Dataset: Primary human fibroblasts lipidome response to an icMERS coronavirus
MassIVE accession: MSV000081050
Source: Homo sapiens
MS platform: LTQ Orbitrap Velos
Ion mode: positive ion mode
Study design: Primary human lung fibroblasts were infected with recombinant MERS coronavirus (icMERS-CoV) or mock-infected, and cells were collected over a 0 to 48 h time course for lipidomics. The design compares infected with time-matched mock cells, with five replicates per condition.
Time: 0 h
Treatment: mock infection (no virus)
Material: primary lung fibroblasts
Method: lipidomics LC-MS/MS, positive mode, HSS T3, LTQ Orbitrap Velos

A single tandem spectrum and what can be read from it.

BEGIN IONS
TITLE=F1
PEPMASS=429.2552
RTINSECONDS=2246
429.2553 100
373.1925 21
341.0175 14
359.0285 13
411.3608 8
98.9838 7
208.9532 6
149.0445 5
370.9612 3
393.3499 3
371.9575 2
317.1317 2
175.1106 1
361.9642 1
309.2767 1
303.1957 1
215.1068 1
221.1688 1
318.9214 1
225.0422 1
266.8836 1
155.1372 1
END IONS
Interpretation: Precursor loses C4H8 to 373.1925. Low-mass fragments fit 149.0445 C5H9O5+. Formula: undetermined. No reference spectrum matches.
